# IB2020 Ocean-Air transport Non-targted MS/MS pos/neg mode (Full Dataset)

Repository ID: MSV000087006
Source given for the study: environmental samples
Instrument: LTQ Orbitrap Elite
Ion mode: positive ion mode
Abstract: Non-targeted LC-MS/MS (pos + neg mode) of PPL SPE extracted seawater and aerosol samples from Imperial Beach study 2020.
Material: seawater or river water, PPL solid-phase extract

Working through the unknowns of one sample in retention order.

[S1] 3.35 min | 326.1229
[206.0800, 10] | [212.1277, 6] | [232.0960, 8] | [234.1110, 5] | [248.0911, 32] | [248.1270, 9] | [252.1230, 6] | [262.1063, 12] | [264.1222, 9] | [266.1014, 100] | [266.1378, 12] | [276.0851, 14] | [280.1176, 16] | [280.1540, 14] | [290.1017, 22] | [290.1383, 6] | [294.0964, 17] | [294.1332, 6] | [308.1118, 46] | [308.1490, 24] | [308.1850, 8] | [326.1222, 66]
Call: Composition C15H20NO7+; not identified further. This scan alone may not settle the call.
Annotated peaks: 326.1222: precursor | 308.1118: C15H18NO6+ | 294.0964: C14H16NO6+ | 290.1017: C15H16NO5+ | 280.1176: C14H18NO5+ | 276.0851: C14H14NO5+ | 266.1014: C13H16NO5+ | 264.1222: C14H18NO4+ | 262.1063: C14H16NO4+ | 248.1270: C14H18NO3+ | 248.0911: C13H14NO4+ | 234.1110: C13H16NO3+ | 232.0960: C13H14NO3+ | 212.1277: C11H18NO3+ | 206.0800: C11H12NO3+

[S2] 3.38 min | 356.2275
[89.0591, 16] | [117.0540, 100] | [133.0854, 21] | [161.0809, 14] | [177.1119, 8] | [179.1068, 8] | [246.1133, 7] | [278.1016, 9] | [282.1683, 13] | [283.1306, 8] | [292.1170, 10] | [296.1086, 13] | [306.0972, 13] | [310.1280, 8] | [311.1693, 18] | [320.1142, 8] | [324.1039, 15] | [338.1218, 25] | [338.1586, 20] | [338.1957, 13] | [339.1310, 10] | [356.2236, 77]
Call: Precursor loses C2H7N to 311.1693. Fragments with one fitting formula: 133.0854 C6H13O3+, 117.0540 C5H9O3+, 89.0591 C4H9O2+. Commonly read as 133.0854 (polyethylene glycol unit), 89.0591 (polyethylene glycol unit), though other structures fit. Formula candidates: C15H34NO8+ 0.14. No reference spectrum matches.

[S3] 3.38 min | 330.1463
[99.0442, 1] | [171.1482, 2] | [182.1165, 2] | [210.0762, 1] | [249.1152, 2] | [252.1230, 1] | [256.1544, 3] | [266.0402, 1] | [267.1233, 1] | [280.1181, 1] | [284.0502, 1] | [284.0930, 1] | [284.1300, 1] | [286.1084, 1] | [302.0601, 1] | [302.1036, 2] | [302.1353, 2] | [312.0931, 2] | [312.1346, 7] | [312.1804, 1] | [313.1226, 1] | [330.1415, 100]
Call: Precursor loses H2O to 312.1346. Fragments with one fitting formula: 171.1482 C9H19N2O+. No confident formula. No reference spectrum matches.

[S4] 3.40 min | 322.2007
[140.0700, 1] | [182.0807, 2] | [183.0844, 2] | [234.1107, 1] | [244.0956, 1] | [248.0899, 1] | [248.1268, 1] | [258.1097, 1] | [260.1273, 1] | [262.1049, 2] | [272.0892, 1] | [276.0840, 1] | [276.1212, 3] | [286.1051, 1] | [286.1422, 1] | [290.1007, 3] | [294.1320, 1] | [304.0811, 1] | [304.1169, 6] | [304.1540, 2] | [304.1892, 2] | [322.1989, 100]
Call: Ion formula probably C18H28NO4+. This scan alone may not settle the call.

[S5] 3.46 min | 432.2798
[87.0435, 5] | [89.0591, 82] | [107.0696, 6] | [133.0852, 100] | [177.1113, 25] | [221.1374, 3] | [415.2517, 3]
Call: [M+NH4]+ of C18H38O10, probably Nonaethylene glycol, OCCOCCOCCOCCOCCOCCOCCOCCOCCO.
Structure candidates for C18H38O10 [M+NH4]+, most likely first: Nonaethylene glycol, OCCOCCOCCOCCOCCOCCOCCOCCOCCO 88% | none of these 12%
Annotated peaks: 177.1113: C8H17O4+ from *CCOCCOCCOCCO | 133.0852: C6H13O3+ from *CCOCCOCCO | 107.0696: C4H11O3+ from *OCCOCCO | 89.0591: C4H9O2+ from *CCOCCO | 87.0435: C4H7O2+

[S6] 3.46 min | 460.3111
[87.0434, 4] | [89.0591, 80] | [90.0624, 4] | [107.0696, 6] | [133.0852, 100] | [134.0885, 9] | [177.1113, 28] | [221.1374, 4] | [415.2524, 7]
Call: Tentatively PEG-10EO, CCOCCOCCOCCOCCOCCOCCOCCOCCOCCO (C20H42O10, [M+NH4]+). Class: Organooxygen compounds.
Structure candidates for C20H42O10 [M+NH4]+, most likely first: PEG-10EO, CCOCCOCCOCCOCCOCCOCCOCCOCCOCCO 55% | none of these 45%
Annotated peaks: 415.2524: C18H39O10+ | 221.1374: C10H21O5+ | 177.1113: C8H17O4+ | 133.0852: C6H13O3+ | 107.0696: C4H11O3+ | 89.0591: C4H9O2+

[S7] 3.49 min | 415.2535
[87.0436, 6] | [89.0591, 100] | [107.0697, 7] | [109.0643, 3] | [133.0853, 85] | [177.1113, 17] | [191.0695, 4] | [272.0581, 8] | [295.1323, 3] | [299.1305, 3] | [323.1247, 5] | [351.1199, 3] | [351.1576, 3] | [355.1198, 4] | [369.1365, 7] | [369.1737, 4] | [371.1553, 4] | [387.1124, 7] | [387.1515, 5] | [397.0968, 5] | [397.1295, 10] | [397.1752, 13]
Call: Tentatively Nonaethylene glycol, OCCOCCOCCOCCOCCOCCOCCOCCOCCO (C18H38O10, [M+H]+).
Structure candidates for C18H38O10 [M+H]+, most likely first: Nonaethylene glycol, OCCOCCOCCOCCOCCOCCOCCOCCOCCO 59% | none of these 41%
Annotated peaks: 177.1113: C8H17O4+ | 133.0853: C6H13O3+ | 107.0697: C4H11O3+ | 89.0591: C4H9O2+ | 87.0436: C4H7O2+

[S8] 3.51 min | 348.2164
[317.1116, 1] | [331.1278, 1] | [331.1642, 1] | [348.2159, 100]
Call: Composition C20H30NO4+; not identified further. This scan alone may not settle the call.

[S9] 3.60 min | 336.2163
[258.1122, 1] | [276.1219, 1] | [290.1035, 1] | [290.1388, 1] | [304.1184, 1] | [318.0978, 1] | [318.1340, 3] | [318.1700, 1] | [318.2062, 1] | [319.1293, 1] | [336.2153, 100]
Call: Likely calcium adduct ion: CaC13H34N3O4+.

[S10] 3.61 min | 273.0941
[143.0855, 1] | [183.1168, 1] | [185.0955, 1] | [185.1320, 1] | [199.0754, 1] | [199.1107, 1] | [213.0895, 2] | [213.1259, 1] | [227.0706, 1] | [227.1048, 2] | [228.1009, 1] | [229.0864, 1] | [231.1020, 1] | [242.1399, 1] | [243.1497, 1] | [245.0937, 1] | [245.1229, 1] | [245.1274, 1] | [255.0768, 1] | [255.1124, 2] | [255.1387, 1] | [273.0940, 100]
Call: Ion formula probably C10H18NaO7+. This ion alone may not settle the call.

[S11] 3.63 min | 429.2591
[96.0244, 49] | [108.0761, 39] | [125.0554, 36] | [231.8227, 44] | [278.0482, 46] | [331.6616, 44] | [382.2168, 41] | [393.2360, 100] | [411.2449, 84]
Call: Composition C21H37N2O7+; not identified further. This scan alone may not settle the call.

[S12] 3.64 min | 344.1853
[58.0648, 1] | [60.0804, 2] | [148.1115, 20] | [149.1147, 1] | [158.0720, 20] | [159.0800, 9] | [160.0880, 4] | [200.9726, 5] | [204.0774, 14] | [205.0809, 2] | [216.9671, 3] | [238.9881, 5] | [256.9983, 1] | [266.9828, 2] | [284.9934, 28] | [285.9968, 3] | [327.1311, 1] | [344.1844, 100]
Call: Fragments with one fitting formula: 148.1115 C10H14N+, 60.0804 C3H10N+. No confident formula. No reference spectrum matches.

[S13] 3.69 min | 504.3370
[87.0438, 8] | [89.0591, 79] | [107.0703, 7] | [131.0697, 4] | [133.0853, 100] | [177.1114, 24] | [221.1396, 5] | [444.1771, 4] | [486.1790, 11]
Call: Tentatively CCOCCOCCOCCOCCOCCOCCOCCOCCOCCOCCO (C22H46O11, [M+NH4]+). Class: Organooxygen compounds.
Structure candidates for C22H46O11 [M+NH4]+, most likely first: CCOCCOCCOCCOCCOCCOCCOCCOCCOCCOCCO 62% | OCCOCCOCCOCCOCCCCOCCOCCOCCOCCOCCO 3% | none of these 35%
Annotated peaks: 177.1114: C8H17O4+ | 133.0853: C6H13O3+ | 131.0697: C6H11O3+ | 107.0703: C4H11O3+ | 89.0591: C4H9O2+ | 87.0438: C4H7O2+

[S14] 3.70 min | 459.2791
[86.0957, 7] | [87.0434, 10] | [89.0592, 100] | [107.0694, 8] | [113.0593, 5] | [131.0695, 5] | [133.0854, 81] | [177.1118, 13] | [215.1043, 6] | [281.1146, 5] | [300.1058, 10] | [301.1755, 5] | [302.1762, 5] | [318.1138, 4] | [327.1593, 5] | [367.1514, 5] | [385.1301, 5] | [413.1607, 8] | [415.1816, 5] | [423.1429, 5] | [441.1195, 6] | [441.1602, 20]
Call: [M+H]+ of C20H42O11, probably decaethylene glycol, OCCOCCOCCOCCOCCOCCOCCOCCOCCOCCO. Class: Organooxygen compounds.
Structure candidates for C20H42O11 [M+H]+, most likely first: decaethylene glycol, OCCOCCOCCOCCOCCOCCOCCOCCOCCOCCO 83% | none of these 17%
Annotated peaks: 177.1118: C8H17O4+ from *CCOCCOCCOCCO | 133.0854: C6H13O3+ from *CCOCCOCCO | 131.0695: C6H11O3+ | 113.0593: C6H9O2+ | 107.0694: C4H11O3+ from *OCCOCCO | 89.0592: C4H9O2+ from *CCOCCO | 87.0434: C4H7O2+

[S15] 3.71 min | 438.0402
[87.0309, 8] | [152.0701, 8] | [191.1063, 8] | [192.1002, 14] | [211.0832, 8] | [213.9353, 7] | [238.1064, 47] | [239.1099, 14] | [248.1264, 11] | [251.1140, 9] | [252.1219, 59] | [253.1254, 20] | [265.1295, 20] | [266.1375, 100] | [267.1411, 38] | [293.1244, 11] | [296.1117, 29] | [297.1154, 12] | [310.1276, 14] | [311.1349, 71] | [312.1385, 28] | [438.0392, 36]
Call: Fragments with one fitting formula: 152.0701 C8H10NO2+. No confident formula. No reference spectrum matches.
